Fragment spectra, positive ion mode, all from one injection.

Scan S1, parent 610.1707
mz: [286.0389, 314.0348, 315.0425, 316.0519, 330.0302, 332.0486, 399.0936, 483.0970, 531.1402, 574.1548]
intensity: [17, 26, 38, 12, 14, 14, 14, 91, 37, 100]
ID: Candidate ion formulas, none certain: C27H32NO15+, score 0.56; C20H37NO18P+, score 0.36. Under C27H32NO15+: peaks explained: 574.1548 C27H28NO13+, 531.1402 C22H27O15+, 483.0970 C24H19O11+, 399.0936 C17H19O11+, 330.0302 C8H12NO13+, 316.0519 C8H14NO12+, 314.0348 C8H12NO12+, 286.0389 C7H12NO11+. Losses from the precursor: 2 H2O to 574.1548. RT 12.2 min.

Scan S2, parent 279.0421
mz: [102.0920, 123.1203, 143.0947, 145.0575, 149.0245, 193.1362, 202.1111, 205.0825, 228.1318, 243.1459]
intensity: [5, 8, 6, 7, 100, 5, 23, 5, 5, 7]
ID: Candidate ion formulas, none certain: C12H11N2O4S+, score 0.10. RT 12.6 min.

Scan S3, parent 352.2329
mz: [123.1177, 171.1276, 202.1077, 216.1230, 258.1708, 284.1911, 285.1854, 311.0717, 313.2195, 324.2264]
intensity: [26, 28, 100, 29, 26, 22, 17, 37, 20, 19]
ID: Fragments with one fitting formula: 123.1177 C9H15+. RT 12.4 min.

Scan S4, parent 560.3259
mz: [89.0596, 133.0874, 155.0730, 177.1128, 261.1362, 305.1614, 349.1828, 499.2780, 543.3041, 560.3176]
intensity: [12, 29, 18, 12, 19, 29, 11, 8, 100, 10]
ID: Ion formula probably C24H50NO13+. Estimated probability 0.54. RT 12.7 min.
Peak formulas, by exact mass: 543.3041 = C24H47O13+; 499.2780 = C22H43O12+; 305.1614 = C14H25O7+; 261.1362 = C12H21O6+; 177.1128 = C8H17O4+; 133.0874 = C6H13O3+; 89.0596 = C4H9O2+

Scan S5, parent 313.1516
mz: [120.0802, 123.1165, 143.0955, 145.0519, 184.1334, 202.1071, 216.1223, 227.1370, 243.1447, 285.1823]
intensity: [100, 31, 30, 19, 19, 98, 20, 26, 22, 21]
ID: [M+H]+ of C18H20N2O3; probably Phe-Phe, NC(Cc1ccccc1)C(=O)NC(Cc1ccccc1)C(=O)O or a near isomer. RT 12.7 min.

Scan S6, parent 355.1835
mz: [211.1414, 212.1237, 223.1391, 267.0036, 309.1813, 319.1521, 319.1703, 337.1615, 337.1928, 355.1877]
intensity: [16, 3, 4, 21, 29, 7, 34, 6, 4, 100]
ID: The ion is C17H27N2O6+. This scan alone may not settle the call. RT 12.1 min.

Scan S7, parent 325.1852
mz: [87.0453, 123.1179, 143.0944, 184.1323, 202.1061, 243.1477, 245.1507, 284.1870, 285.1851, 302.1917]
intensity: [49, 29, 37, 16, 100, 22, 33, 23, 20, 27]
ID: Fragments with one fitting formula: 123.1179 C9H15+, 87.0453 C4H7O2+. RT 12.6 min.

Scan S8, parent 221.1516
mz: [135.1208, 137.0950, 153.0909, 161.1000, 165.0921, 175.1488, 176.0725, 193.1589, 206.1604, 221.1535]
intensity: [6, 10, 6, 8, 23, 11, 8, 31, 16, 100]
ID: Ion C14H21O2+, likely [M+H]+ of C14H20O2; structure open. This scan alone may not settle the call. Estimated probability 0.81. RT 12.0 min.
Chance of each structure for C14H20O2 [M+H]+: 2,6-Di-tert-butyl-1,4-benzoquinone, CC(C)(C)C1=CC(=O)C=C(C(C)(C)C)C1=O 0.24; 3,5-Di-tert-butyl-o-benzoquinone, CC(C)(C)C1=CC(=O)C(=O)C(C(C)(C)C)=C1 0.08; CC(C)(C)C1=CC(=O)C(C(C)(C)C)=CC1=O 0.05; none of these 0.63
Peak formulas, by exact mass: 221.1535 = precursor; 193.1589 = C13H21O+; 175.1488 = C13H19+; 165.0921 = C10H13O2+; 153.0909 = C9H13O2+; 137.0950 = C9H13O+

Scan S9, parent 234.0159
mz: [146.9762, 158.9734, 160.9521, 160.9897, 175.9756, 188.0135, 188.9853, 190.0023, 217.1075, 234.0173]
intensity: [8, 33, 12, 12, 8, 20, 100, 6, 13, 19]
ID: Reads as inorganic or metal-containing ion. Estimated probability 0.80. RT 12.6 min.

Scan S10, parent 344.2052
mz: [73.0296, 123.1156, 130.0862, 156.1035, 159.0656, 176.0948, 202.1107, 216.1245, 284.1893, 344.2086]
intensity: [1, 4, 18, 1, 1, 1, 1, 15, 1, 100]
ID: No confident match or formula. RT 12.0 min.

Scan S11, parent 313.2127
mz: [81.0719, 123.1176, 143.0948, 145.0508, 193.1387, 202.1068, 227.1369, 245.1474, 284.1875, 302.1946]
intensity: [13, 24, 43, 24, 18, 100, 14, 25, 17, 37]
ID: Fragments with one fitting formula: 123.1176 C9H15+. RT 12.1 min.

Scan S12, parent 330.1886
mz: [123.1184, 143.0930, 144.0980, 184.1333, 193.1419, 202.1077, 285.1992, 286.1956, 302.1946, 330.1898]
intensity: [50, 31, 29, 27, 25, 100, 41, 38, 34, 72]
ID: Losses from the precursor: CO to 302.1946, C6H10O4 to 184.1333. Fragments with one fitting formula: 123.1184 C9H15+. RT 12.6 min.

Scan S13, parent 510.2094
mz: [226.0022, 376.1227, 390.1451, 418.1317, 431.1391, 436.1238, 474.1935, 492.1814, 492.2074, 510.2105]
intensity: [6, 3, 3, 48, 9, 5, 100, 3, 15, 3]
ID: Ion formula probably C28H32NO8+. Estimated probability 0.57. RT 12.7 min.
Peak formulas, by exact mass: 510.2105 = precursor; 492.2074 = C28H30NO7+; 474.1935 = C28H28NO6+

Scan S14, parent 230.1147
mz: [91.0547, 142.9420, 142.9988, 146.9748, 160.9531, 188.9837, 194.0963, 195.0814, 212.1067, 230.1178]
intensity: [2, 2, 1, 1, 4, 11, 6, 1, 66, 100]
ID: Ion formula probably C14H16NO2+. This spectrum alone may not be enough to confirm it. Estimated probability 0.58. RT 12.2 min.
Peak formulas, by exact mass: 230.1178 = precursor; 212.1067 = C14H14NO+; 194.0963 = C14H12N+

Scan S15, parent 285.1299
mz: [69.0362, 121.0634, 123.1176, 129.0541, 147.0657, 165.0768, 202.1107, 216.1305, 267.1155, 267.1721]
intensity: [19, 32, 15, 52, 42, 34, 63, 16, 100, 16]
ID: Ion formula probably C14H21O6+. This scan alone may not settle the call. RT 12.9 min.

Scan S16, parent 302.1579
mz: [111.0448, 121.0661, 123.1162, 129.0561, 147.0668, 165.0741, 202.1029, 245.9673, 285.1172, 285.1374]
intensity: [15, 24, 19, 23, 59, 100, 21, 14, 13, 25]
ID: The ion is C14H24NO6+. This ion alone may not settle the call. RT 12.6 min.

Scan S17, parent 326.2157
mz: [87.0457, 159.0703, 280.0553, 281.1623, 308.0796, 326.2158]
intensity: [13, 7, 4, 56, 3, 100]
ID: Candidate ion formulas, none certain: C14H32NO7+, score 0.28. Losses from the precursor: C2H7N to 281.1623. Fragments with one fitting formula: 87.0457 C4H7O2+. RT 12.0 min.

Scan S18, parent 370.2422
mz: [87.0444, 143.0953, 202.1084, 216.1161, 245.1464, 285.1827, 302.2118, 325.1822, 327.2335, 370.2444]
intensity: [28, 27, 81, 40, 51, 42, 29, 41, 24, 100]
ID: Fragments with one fitting formula: 87.0444 C4H7O2+. RT 12.6 min.

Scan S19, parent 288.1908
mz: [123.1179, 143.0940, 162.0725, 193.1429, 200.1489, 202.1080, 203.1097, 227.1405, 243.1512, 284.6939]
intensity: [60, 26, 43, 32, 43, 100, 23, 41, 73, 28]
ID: Fragments with one fitting formula: 123.1179 C9H15+. RT 12.0 min.

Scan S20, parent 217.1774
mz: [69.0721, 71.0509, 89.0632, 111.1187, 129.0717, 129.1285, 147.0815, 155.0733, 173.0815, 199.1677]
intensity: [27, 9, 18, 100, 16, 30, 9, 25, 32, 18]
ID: Ion C12H25O3+, likely [M+H]+ of C12H24O3; structure open. RT 12.6 min.

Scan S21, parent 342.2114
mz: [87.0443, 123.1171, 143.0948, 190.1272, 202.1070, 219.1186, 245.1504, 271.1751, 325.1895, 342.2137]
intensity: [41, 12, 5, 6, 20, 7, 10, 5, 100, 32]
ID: Losses from the precursor: NH3 to 325.1895. Fragments with one fitting formula: 87.0443 C4H7O2+. RT 12.6 min.

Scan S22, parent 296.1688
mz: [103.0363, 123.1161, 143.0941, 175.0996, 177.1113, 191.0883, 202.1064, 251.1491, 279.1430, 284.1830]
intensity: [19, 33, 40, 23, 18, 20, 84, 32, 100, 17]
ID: Candidate ion formulas, none certain: C12H26NO7+, score 0.62. If right, neutral C12H22O7, [M+NH4]+. Under C12H26NO7+: main product ions: 279.1430 C12H23O7+, 251.1491 C11H23O6+, 202.1064 C9H16NO4+, 177.1113 C8H17O4+, 123.1161 C9H15+. Losses from the precursor: NH3 to 279.1430, CH3NO to 251.1491. RT 12.1 min.

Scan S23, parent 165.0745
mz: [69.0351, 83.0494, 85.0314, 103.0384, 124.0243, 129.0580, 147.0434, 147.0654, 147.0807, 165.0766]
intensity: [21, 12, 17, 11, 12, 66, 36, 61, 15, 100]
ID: Losses from the precursor: H2O to 147.0654. Fragments with one fitting formula: 103.0384 C4H7O3+. RT 12.6 min.

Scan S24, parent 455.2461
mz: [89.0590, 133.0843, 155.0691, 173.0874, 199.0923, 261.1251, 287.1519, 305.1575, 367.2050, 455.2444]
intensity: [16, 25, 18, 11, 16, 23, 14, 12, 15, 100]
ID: Fragments with one fitting formula: 89.0590 C4H9O2+. Commonly read as 89.0590 (polyethylene glycol unit), though other structures fit. RT 12.2 min.

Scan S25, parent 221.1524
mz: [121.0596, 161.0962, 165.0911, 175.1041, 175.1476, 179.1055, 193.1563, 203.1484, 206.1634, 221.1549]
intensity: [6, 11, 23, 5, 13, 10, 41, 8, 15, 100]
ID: The ion is C14H21O2+. This scan alone may not settle the call. RT 12.9 min.

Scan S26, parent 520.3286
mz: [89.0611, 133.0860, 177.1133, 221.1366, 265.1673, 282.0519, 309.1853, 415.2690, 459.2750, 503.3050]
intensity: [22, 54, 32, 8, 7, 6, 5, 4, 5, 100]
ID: [M+NH4]+ of C22H46O12, probably undecaethylene glycol, OCCOCCOCCOCCOCCOCCOCCOCCOCCOCCOCCO. Class: Organooxygen compounds. Estimated probability 0.82. RT 12.8 min.
Chance of each structure for C22H46O12 [M+NH4]+: undecaethylene glycol, OCCOCCOCCOCCOCCOCCOCCOCCOCCOCCOCCO 0.82; none of these 0.18
Peak formulas, by exact mass: 503.3050 = C22H47O12+; 265.1673 = C12H25O6+ from *CCOCCOCCOCCOCCOCCO; 177.1133 = C8H17O4+ from *CCOCCOCCOCCO; 133.0860 = C6H13O3+ from *CCOCCOCCO; 89.0611 = C4H9O2+ from *CCOCCO

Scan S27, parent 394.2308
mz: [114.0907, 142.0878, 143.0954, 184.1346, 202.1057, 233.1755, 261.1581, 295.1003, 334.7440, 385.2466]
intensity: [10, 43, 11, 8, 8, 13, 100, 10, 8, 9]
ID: Ion C20H32N3O5+, likely [M+H]+ of C20H31N3O5; structure open. Class: Carboxylic acids and derivatives. Estimated probability 0.79. RT 12.7 min.
Peak formulas, by exact mass: 233.1755 = C12H25O4+; 184.1346 = C10H18NO2+; 142.0878 = C7H12NO2+; 114.0907 = C6H12NO+

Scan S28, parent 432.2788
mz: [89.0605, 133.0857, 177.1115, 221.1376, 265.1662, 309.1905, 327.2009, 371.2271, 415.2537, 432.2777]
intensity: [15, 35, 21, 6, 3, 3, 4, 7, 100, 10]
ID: [M+NH4]+ of C18H38O10, probably Nonaethylene glycol, OCCOCCOCCOCCOCCOCCOCCOCCOCCO. Class: Organooxygen compounds. Estimated probability 0.86. RT 12.2 min.
Chance of each structure for C18H38O10 [M+NH4]+: Nonaethylene glycol, OCCOCCOCCOCCOCCOCCOCCOCCOCCO 0.86; none of these 0.14
Peak formulas, by exact mass: 432.2777 = precursor; 415.2537 = C18H39O10+; 371.2271 = C16H35O9+ from *OCCOCCOCCOCCOCCOCCOCCOCCO; 327.2009 = C14H31O8+ from *OCCOCCOCCOCCOCCOCCOCCO; 221.1376 = C10H21O5+ from *CCOCCOCCOCCOCCO; 177.1115 = C8H17O4+ from *CCOCCOCCOCCO; 133.0857 = C6H13O3+ from *CCOCCOCCO; 89.0605 = C4H9O2+ from *CCOCCO

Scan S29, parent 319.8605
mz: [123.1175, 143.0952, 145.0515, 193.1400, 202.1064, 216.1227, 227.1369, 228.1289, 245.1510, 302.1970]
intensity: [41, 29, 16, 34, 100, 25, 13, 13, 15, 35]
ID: No confident match or formula. RT 12.9 min.

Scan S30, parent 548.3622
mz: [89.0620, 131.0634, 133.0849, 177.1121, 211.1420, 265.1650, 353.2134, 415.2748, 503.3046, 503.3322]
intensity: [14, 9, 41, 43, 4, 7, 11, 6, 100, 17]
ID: Ion formula probably C24H54NO12+. Class: Organooxygen compounds. This scan alone may not settle the call. Estimated probability 0.74. RT 12.8 min.
Chance of each structure for C24H50O12 [M+NH4]+: CCOCCOCCOCCOCCOCCOCCOCCOCCOCCOCCOCCO (in silico) 0.10; none of these 0.90
Peak formulas, by exact mass: 503.3046 = C22H47O12+; 415.2748 = C22H39O7+; 265.1650 = C12H25O6+; 177.1121 = C8H17O4+; 133.0849 = C6H13O3+

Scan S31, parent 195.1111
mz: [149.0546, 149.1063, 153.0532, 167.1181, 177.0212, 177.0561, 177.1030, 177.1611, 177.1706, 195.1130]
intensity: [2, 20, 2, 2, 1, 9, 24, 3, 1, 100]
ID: The ion is C10H15N2O2+. This scan alone may not settle the call. Estimated probability 0.97. RT 12.0 min.
Chance of each structure for C10H14N2O2 [M+H]+: 3-ethyl-4-(1H-imidazol-5-ylmethyl)oxolan-2-one, CCC1C(=O)OCC1Cc1cnc[nH]1 0.10; Laccarin, CC(O)=C1C(O)=NC2C1=NCCC2C 0.06; 3-(4,5,6,7-tetrahydro-1H-benzimidazol-2-yl)propanoic acid, O=C(O)CCc1nc2c([nH]1)CCCC2 0.04; none of these 0.80
Peak formulas, by exact mass: 195.1130 = precursor; 177.1030 = C10H13N2O+; 167.1181 = C9H15N2O+; 149.1063 = C9H13N2+

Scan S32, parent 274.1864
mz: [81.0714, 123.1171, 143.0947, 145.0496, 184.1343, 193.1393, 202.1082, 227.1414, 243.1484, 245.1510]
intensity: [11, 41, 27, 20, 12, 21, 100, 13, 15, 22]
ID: Losses from the precursor: CH5N to 243.1484. Fragments with one fitting formula: 81.0714 C6H9+. RT 12.3 min.

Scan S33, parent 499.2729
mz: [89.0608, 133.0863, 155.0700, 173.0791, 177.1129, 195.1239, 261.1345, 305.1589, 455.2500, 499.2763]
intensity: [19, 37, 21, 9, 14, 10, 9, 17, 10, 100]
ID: Ion C22H43O12+, likely [M+H]+ of C22H42O12; structure open. Estimated probability 0.81. RT 12.5 min.
Chance of each structure for C22H42O12 [M+H]+: OCCOCCOCCOCCOC1COC2C(OCCOCCOCCOCCO)COC12 0.19; O=C(CCCCC(=O)OCCOCCOCCOCCO)OCCOCCOCCOCCO 0.17; none of these 0.64
Peak formulas, by exact mass: 499.2763 = precursor; 455.2500 = C20H39O11+; 305.1589 = C14H25O7+; 261.1345 = C12H21O6+; 195.1239 = C8H19O5+; 177.1129 = C8H17O4+; 155.0700 = C8H11O3+; 133.0863 = C6H13O3+; 89.0608 = C4H9O2+

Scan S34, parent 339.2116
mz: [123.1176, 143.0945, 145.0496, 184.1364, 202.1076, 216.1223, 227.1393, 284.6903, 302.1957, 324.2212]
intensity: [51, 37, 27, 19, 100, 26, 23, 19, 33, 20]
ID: Fragments with one fitting formula: 123.1176 C9H15+. RT 12.9 min.

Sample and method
Acquired on: TripleTOF 5600
Preparation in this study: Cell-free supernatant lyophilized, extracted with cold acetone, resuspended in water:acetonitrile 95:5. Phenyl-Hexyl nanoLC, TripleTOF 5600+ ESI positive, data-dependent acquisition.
Run details: material: culture medium; treatment: 1 M NaCl (optimal); method: TripleTOF 5600+ positive, Phenyl-Hexyl nanoLC; run type: medium control
Project: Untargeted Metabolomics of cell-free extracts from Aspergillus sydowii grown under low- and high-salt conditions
